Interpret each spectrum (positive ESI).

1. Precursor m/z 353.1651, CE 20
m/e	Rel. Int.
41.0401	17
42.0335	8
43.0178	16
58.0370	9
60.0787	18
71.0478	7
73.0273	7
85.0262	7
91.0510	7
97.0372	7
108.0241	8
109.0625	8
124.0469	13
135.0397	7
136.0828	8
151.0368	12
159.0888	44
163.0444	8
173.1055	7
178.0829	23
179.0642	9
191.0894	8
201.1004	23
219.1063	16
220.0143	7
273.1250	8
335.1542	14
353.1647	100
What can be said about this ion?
Losses from the precursor: H2O to 335.1542, C6H12O6 to 173.1055. By mass alone: 73.0273 C3H5O2+, 60.0787 C3H10N+, 43.0178 C2H3O+, 42.0335 C2H4N+, 41.0401 C3H5+. Candidate ion formulas, none certain: C12H25N4O8+ (88% of fragment height). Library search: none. RT 362 s.

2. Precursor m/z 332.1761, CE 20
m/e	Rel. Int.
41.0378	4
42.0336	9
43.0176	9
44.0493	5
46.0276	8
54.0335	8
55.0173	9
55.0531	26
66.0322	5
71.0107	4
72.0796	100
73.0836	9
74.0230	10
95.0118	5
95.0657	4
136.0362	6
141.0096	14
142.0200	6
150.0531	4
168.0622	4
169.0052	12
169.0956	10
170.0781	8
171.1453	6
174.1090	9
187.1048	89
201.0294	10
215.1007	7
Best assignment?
Ion C14H26N3O6+, likely [M+H]+ of C14H25N3O6; structure open. RT 362 s.
Annotated peaks: 41.0378 C3H5+; 42.0336 C2H4N+; 43.0176 C2H3O+; 44.0493 C2H6N+; 46.0276 CH4NO+; 54.0335 C3H4N+; 55.0173 C3H3O+; 55.0531 C4H7+; 66.0322 C4H4N+; 72.0796 C4H10N+; 74.0230 C2H4NO2+; 95.0118 C5H3O2+; 150.0531 C8H8NO2+; 169.0956 C8H13N2O2+; 170.0781 C3H12N3O5+; 187.1048 C8H15N2O3+; 215.1007 C9H15N2O4+

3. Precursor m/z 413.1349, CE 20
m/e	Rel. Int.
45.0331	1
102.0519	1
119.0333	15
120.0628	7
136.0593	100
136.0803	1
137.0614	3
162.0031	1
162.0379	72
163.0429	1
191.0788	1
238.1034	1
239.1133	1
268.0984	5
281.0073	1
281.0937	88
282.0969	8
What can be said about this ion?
Likely N6-Threonylcarbamoyladenosine, CC(O)C(NC(=O)Nc1ncnc2c1ncn2C1OC(CO)C(O)C1O)C(=O)O (C15H20N6O8, [M+H]+). RT 362 s.
Ranked candidates for C15H20N6O8 [M+H]+: N6-Threonylcarbamoyladenosine, CC(O)C(NC(=O)Nc1ncnc2c1ncn2C1OC(CO)C(O)C1O)C(=O)O 0.75; other 0.25
Annotated peaks: 162.0379 C5H8NO5+; 268.0984 C9H18NO8+; 281.0937 C9H17N2O8+

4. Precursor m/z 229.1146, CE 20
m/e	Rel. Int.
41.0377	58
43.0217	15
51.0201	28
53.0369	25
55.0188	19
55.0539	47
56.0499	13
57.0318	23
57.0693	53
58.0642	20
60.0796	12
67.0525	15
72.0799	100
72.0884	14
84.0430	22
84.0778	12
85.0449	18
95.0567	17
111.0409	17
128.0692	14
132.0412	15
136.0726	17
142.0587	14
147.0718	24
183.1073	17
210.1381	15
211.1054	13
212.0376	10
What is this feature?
Best ion formula, uncertain: C10H17N2O4+. A better scan would help confirm this. RT 362 s.
Annotated peaks: 41.0377 C3H5+; 53.0369 C4H5+; 55.0188 C3H3O+; 55.0539 C4H7+; 56.0499 C3H6N+; 57.0318 C3H5O+; 57.0693 C4H9+; 58.0642 C3H8N+; 60.0796 C3H10N+; 67.0525 C5H7+; 72.0799 C4H10N+; 84.0430 C4H6NO+; 128.0692 C6H10NO2+; 211.1054 C10H15N2O3+

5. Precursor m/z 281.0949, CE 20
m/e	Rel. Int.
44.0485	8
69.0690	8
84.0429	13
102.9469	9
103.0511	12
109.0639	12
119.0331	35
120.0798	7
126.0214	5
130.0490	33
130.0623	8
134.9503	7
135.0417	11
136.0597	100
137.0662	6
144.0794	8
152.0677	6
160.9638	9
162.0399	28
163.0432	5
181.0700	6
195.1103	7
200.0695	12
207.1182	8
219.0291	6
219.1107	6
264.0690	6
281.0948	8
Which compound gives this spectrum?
Ion C10H13N6O4+, likely [M+H]+ of C10H12N6O4; structure open. A better scan would help confirm this. RT 363 s.
Ranked candidates for C10H12N6O4 [M+H]+: 3-hydroxy-2-(7H-purin-6-ylcarbamoylamino)butanoic acid, CC(O)C(NC(=O)Nc1ncnc2nc[nH]c12)C(=O)O 0.15; 5-(6-aminopurin-9-yl)-3,4-dihydroxyoxolane-2-carboxamide, NC(=O)C1OC(n2cnc3c(N)ncnc32)C(O)C1O 0.04; other 0.81
Annotated peaks: 44.0485 C2H6N+; 69.0690 C5H9+; 84.0429 C4H6NO+; 103.0511 C3H7N2O2+; 130.0490 C5H8NO3+; 162.0399 C6H4N5O+; 181.0700 C7H9N4O2+; 264.0690 C10H10N5O4+; 281.0948 precursor

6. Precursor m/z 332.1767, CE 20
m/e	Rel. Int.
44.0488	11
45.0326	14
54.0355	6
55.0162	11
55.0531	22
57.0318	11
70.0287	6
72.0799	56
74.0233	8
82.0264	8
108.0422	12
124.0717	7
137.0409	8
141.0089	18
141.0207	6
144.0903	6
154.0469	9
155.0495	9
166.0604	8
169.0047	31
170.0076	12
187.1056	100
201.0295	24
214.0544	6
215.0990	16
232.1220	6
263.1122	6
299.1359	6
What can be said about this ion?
Ion C14H26N3O6+, likely [M+H]+ of C14H25N3O6; structure open. RT 362 s.
Annotated peaks: 44.0488 C2H6N+; 45.0326 C2H5O+; 55.0531 C4H7+; 70.0287 C3H4NO+; 72.0799 C4H10N+; 74.0233 C2H4NO2+; 108.0422 C6H6NO+; 155.0495 C11H7O+; 166.0604 C7H8N3O2+; 187.1056 C8H15N2O3+; 215.0990 C9H15N2O4+

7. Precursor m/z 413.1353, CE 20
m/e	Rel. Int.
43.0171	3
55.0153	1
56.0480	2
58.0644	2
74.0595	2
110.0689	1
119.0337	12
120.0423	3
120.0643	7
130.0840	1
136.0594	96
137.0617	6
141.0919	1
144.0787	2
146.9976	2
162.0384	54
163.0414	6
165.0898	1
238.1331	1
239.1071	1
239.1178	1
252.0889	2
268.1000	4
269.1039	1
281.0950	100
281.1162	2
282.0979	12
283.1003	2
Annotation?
Likely N6-Threonylcarbamoyladenosine, CC(O)C(NC(=O)Nc1ncnc2c1ncn2C1OC(CO)C(O)C1O)C(=O)O (C15H20N6O8, [M+H]+). Class: Purine nucleosides. RT 361 s.
Ranked candidates for C15H20N6O8 [M+H]+: N6-Threonylcarbamoyladenosine, CC(O)C(NC(=O)Nc1ncnc2c1ncn2C1OC(CO)C(O)C1O)C(=O)O 0.73; other 0.27
Annotated peaks: 120.0643 C4H10NO3+

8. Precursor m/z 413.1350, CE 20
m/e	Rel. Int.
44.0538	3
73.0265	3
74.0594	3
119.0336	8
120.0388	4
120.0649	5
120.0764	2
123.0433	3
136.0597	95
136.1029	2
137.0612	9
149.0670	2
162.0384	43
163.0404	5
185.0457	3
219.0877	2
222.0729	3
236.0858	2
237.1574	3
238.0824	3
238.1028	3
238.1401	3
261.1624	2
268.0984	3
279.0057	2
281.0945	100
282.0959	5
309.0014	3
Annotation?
Likely N6-Threonylcarbamoyladenosine, CC(O)C(NC(=O)Nc1ncnc2c1ncn2C1OC(CO)C(O)C1O)C(=O)O (C15H20N6O8, [M+H]+). Class: Purine nucleosides. RT 361 s.
Ranked candidates for C15H20N6O8 [M+H]+: N6-Threonylcarbamoyladenosine, CC(O)C(NC(=O)Nc1ncnc2c1ncn2C1OC(CO)C(O)C1O)C(=O)O 0.72; other 0.28
Annotated peaks: 120.0649 C4H10NO3+

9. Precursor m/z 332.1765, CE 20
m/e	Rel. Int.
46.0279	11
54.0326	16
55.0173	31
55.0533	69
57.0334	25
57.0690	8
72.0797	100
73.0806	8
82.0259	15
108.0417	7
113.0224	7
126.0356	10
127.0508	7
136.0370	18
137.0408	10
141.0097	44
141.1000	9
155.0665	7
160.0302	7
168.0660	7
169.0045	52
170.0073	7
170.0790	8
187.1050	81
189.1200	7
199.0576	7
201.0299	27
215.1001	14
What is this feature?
Ion C14H26N3O6+, likely [M+H]+ of C14H25N3O6; structure open. RT 361 s.
Annotated peaks: 46.0279 CH4NO+; 54.0326 C3H4N+; 55.0173 C3H3O+; 55.0533 C4H7+; 57.0334 C3H5O+; 57.0690 C4H9+; 72.0797 C4H10N+; 113.0224 C5H5O3+; 127.0508 C5H7N2O2+; 136.0370 C7H6NO2+; 141.1000 C7H13N2O+; 155.0665 C3H11N2O5+; 168.0660 C8H10NO3+; 170.0790 C8H12NO3+; 187.1050 C8H15N2O3+; 215.1001 C9H15N2O4+

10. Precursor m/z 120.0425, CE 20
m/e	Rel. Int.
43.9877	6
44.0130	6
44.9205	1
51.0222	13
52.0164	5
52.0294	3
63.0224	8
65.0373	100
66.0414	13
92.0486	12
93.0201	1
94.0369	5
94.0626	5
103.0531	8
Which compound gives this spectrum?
Ion C7H6NO+, likely [M+H]+ of C7H5NO; structure open. RT 362 s.
Ranked candidates: Benzisoxazole, c1ccc2oncc2c1 as [M+H]+ 0.18; Benzoxazole, c1ccc2ocnc2c1 as [M+H]+ 0.09; Anthranil, c1ccc2nocc2c1 as [M+H]+ 0.06; 2-Aminobenzoic acid, Nc1ccccc1C(=O)O as [M+H-H2O]+ 0.03; other 0.64
Annotated peaks: 44.0130 CH2NO+; 51.0222 C4H3+; 52.0164 C3H2N+; 63.0224 C5H3+; 65.0373 C5H5+; 92.0486 C6H6N+

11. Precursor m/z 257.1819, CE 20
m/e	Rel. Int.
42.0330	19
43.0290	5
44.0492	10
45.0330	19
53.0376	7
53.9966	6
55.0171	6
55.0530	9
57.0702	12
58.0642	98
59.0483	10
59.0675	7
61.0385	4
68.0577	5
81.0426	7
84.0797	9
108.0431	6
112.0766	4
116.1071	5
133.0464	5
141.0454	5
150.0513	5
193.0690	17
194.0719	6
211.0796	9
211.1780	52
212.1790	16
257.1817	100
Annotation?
Best ion formula, uncertain: C13H25N2O3+. A better scan would help confirm this. RT 361 s.
Annotated peaks: 42.0330 C2H4N+; 44.0492 C2H6N+; 45.0330 C2H5O+; 53.0376 C4H5+; 53.9966 C2NO+; 55.0171 C3H3O+; 55.0530 C4H7+; 57.0702 C4H9+; 58.0642 C3H8N+; 59.0483 C3H7O+; 81.0426 C4H5N2+; 84.0797 C5H10N+; 108.0431 C6H6NO+; 112.0766 C6H10NO+; 116.1071 C6H14NO+; 211.1780 C12H23N2O+; 257.1817 precursor

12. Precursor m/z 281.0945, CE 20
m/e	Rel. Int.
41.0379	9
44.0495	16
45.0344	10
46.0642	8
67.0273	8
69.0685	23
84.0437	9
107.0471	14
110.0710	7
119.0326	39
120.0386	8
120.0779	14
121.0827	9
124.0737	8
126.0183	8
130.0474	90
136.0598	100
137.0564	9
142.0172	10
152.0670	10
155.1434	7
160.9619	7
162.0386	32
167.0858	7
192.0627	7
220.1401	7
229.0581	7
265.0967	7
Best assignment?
Ion C10H13N6O4+, likely [M+H]+ of C10H12N6O4; structure open. A better scan would help confirm this. RT 362 s.
Ranked candidates for C10H12N6O4 [M+H]+: 3-hydroxy-2-(7H-purin-6-ylcarbamoylamino)butanoic acid, CC(O)C(NC(=O)Nc1ncnc2nc[nH]c12)C(=O)O 0.15; 5-(6-aminopurin-9-yl)-3,4-dihydroxyoxolane-2-carboxamide, NC(=O)C1OC(n2cnc3c(N)ncnc32)C(O)C1O 0.04; other 0.81
Annotated peaks: 41.0379 C3H5+; 44.0495 C2H6N+; 45.0344 C2H5O+; 46.0642 C2H8N+; 67.0273 C3H3N2+; 69.0685 C5H9+; 84.0437 C4H6NO+; 110.0710 C5H8N3+; 119.0326 C4H7O4+; 126.0183 C5H4NO3+; 162.0386 C6H4N5O+

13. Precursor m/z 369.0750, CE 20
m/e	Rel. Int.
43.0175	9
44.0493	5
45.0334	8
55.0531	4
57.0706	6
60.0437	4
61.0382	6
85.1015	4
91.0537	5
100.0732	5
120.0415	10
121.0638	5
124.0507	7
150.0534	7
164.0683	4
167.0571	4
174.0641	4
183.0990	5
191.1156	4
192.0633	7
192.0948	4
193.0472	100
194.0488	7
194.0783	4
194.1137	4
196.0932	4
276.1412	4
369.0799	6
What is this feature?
Best ion formula, uncertain: C16H17O10+. A better scan would help confirm this. RT 362 s.
Ranked candidates for C16H16O10 [M+H]+: Cc1cc(=O)oc2c(OC3OC(C(=O)O)C(O)C(O)C3O)c(O)ccc12 0.07; O=C(O)C1OC(Oc2ccc3cc(CO)oc(=O)c3c2)C(O)C(O)C1O 0.04; other 0.89
Annotated peaks: 43.0175 C2H3O+; 45.0334 C2H5O+; 57.0706 C4H9+; 91.0537 C7H7+; 121.0638 C8H9O+; 193.0472 C10H9O4+; 369.0799 precursor

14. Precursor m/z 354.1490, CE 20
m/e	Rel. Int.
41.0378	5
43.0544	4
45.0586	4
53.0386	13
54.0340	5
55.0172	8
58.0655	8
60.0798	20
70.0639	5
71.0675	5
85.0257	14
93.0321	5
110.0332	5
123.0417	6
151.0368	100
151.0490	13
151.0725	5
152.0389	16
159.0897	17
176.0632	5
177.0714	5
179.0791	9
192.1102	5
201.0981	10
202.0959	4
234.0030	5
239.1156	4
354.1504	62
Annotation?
Ion formula C17H24NO7+; adduct and structure open. A better scan would help confirm this. RT 363 s.
Annotated peaks: 41.0378 C3H5+; 43.0544 C3H7+; 53.0386 C4H5+; 54.0340 C3H4N+; 55.0172 C3H3O+; 58.0655 C3H8N+; 60.0798 C3H10N+; 70.0639 C4H8N+; 93.0321 C6H5O+; 123.0417 C7H7O2+; 151.0368 C8H7O3+; 354.1504 precursor

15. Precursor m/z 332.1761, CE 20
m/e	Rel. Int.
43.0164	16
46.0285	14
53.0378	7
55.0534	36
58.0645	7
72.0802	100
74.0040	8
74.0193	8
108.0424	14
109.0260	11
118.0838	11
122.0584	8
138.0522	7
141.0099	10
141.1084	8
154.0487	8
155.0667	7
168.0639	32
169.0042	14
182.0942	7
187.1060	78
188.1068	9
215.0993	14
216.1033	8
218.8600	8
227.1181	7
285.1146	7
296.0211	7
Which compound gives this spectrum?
Ion C14H26N3O6+, likely [M+H]+ of C14H25N3O6; structure open. A better scan would help confirm this. RT 363 s.
Annotated peaks: 46.0285 CH4NO+; 53.0378 C4H5+; 55.0534 C4H7+; 58.0645 C3H8N+; 72.0802 C4H10N+; 108.0424 C6H6NO+; 118.0838 C5H12NO2+; 122.0584 C7H8NO+; 154.0487 C7H8NO3+; 155.0667 C3H11N2O5+; 168.0639 C8H10NO3+; 182.0942 C13H12N+; 187.1060 C8H15N2O3+; 215.0993 C9H15N2O4+; 216.1033 C13H14NO2+

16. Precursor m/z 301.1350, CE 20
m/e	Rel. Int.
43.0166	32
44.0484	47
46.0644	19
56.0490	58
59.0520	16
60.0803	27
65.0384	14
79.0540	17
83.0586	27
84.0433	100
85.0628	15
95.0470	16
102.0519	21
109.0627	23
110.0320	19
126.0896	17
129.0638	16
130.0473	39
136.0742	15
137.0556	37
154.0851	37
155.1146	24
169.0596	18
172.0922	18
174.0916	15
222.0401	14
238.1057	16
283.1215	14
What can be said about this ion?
Best ion formula, uncertain: C13H21N2O6+. A better scan would help confirm this. RT 362 s.
Annotated peaks: 43.0166 C2H3O+; 44.0484 C2H6N+; 46.0644 C2H8N+; 56.0490 C3H6N+; 60.0803 C3H10N+; 65.0384 C5H5+; 79.0540 C6H7+; 83.0586 C4H7N2+; 84.0433 C4H6NO+; 85.0628 C5H9O+; 95.0470 C6H7O+; 109.0627 C7H9O+; 126.0896 C7H12NO+; 129.0638 C5H9N2O2+; 130.0473 C5H8NO3+; 136.0742 C8H10NO+; 137.0556 C3H9N2O4+; 154.0851 C8H12NO2+; 169.0596 C7H9N2O3+; 174.0916 C11H12NO+; 238.1057 C12H16NO4+

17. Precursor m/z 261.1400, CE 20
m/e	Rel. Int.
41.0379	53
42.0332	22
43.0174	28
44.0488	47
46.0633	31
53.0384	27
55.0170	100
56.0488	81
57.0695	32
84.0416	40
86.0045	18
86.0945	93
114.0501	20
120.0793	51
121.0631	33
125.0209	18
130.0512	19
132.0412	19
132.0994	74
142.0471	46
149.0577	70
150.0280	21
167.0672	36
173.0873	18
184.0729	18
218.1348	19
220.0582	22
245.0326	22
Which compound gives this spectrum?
Best ion formula, uncertain: C11H21N2O5+. A better scan would help confirm this. RT 363 s.
Annotated peaks: 41.0379 C3H5+; 42.0332 C2H4N+; 43.0174 C2H3O+; 44.0488 C2H6N+; 46.0633 C2H8N+; 53.0384 C4H5+; 55.0170 C3H3O+; 56.0488 C3H6N+; 57.0695 C4H9+; 86.0945 C5H12N+; 120.0793 C8H10N+; 121.0631 C8H9O+; 125.0209 C6H5O3+; 132.0994 C6H14NO2+; 149.0577 C9H9O2+; 167.0672 C4H11N2O5+

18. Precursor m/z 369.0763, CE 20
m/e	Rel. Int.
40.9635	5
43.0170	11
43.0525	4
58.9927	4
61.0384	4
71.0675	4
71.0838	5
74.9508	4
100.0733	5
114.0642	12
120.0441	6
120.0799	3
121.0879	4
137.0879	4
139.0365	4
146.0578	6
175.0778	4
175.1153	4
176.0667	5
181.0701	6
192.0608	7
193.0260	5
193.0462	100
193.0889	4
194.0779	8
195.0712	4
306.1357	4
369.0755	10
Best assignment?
Best ion formula, uncertain: C16H17O10+. A better scan would help confirm this. Much of the strong signal is not assigned to this ion. RT 363 s.

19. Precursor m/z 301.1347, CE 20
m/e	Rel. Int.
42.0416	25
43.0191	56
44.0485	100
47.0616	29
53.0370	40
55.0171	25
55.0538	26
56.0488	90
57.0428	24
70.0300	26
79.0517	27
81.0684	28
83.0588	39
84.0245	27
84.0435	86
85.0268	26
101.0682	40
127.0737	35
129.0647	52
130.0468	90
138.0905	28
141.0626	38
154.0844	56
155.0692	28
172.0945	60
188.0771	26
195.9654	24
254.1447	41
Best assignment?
Best ion formula, uncertain: C13H21N2O6+. A better scan would help confirm this. RT 361 s.
Annotated peaks: 43.0191 C2H3O+; 44.0485 C2H6N+; 53.0370 C4H5+; 55.0171 C3H3O+; 55.0538 C4H7+; 56.0488 C3H6N+; 57.0428 C2H5N2+; 70.0300 C3H4NO+; 81.0684 C6H9+; 83.0588 C4H7N2+; 84.0435 C4H6NO+; 85.0268 C4H5O2+; 127.0737 C7H11O2+; 129.0647 C5H9N2O2+; 138.0905 C8H12NO+; 154.0844 C8H12NO2+; 155.0692 C8H11O3+; 172.0945 C8H14NO3+

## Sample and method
Organism or sample type: Homo sapiens
MS platform: Bruker TIMS tof MS
Preparation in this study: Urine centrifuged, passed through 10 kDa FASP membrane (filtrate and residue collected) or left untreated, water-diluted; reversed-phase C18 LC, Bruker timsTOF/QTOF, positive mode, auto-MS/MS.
Material: urine
Extract: untreated raw urine
Run details: factor: Metabolite peak Area; sample source: Urine; chromatography: Reversed phase; Bruker Intensity Solo 1.8 C18-2 (2.1 × 100 mm 1.8 μm 90 Å)
Study: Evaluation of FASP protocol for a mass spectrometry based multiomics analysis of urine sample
